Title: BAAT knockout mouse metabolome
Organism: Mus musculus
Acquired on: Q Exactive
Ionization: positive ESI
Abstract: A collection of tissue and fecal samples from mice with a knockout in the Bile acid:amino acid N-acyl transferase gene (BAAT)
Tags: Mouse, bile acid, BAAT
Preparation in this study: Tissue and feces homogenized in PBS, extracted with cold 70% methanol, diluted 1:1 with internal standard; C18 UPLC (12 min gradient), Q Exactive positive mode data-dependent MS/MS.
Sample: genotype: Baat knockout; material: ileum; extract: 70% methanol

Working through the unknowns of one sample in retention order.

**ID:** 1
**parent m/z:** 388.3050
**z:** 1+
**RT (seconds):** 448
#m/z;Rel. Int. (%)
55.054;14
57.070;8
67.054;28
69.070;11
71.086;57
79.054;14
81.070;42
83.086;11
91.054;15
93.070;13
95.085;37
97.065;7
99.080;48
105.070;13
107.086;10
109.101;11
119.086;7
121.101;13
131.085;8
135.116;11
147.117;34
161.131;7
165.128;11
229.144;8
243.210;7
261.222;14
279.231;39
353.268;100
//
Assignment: Ion C21H42NO5+, likely [M+NH4]+ of C21H38O5; structure open.
Peak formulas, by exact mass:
  353.268 C21H37O4+ (H2O + NH3 lost)
  279.231 C18H31O2+
  261.222 C18H29O+
  243.210 C18H27+
  229.144 C12H21O4+
  165.128 C11H17O+
  161.131 C12H17+
  147.117 C11H15+
  135.116 C10H15+
  131.085 C10H11+
  121.101 C9H13+
  119.086 C9H11+
  109.101 C8H13+
  107.086 C8H11+
  105.070 C8H9+
  99.080 C6H11O+
  97.065 C6H9O+
  95.085 C7H11+
  93.070 C7H9+
  91.054 C7H7+
  83.086 C6H11+
  81.070 C6H9+
  79.054 C6H7+
  71.086 C5H11+
  69.070 C5H9+
  67.054 C5H7+
  57.070 C4H9+
  55.054 C4H7+

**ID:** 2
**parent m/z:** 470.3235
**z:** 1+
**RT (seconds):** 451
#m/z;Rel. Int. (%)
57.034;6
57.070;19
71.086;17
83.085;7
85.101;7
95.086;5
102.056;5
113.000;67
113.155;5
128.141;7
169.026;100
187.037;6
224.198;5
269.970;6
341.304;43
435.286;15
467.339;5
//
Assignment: [M+NH4]+ of C22H45O7P; a weak lead is CCCCCCCCCCCCCCCCCC(=O)OCC(O)COP(=O)(O)OC or something close to it. Class: Glycerophospholipids.
Candidates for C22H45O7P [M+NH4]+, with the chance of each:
  CCCCCCCCCCCCCCCCCC(=O)OCC(O)COP(=O)(O)OC, p=0.54
  CCCCCCCCCCCCCCCCCC(=O)OC(CO)COP(=O)(O)OC (in silico), p=0.05
  something else, p=0.41
Peak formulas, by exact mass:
  435.286 C22H44O6P+ (H2O + NH3 lost)
  341.304 C21H41O3+
  187.037 C4H12O6P+
  169.026 C4H10O5P+
  113.000 CH6O4P+
  95.086 C7H11+
  85.101 C6H13+
  83.085 C6H11+
  71.086 C5H11+
  57.070 C4H9+
  57.034 C3H5O+

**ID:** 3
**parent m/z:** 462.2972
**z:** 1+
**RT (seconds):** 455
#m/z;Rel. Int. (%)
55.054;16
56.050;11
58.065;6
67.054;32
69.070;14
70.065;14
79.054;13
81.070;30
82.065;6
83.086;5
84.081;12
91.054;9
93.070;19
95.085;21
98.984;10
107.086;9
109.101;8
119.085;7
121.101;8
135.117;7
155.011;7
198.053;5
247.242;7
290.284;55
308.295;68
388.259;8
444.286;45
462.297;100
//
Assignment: Likely the lipid LPE O-18:3 (C23H44NO6P, [M+H]+).
Peak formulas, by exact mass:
  462.297 C23H45NO6P+ (precursor)
  444.286 C23H43NO5P+ (H2O lost)
  388.259 C20H39NO4P+ (C3H6O2 lost)
  308.295 C20H38NO+
  290.284 C20H36N+
  247.242 C18H31+
  198.053 C5H13NO5P+
  155.011 C3H8O5P+
  135.117 C10H15+
  121.101 C9H13+
  119.085 C9H11+
  109.101 C8H13+
  107.086 C8H11+
  98.984 H4O4P+
  95.085 C7H11+
  93.070 C7H9+
  91.054 C7H7+
  84.081 C5H10N+
  83.086 C6H11+
  82.065 C5H8N+
  81.070 C6H9+
  79.054 C6H7+
  70.065 C4H8N+
  69.070 C5H9+
  67.054 C5H7+
  58.065 C3H8N+
  56.050 C3H6N+
  55.054 C4H7+
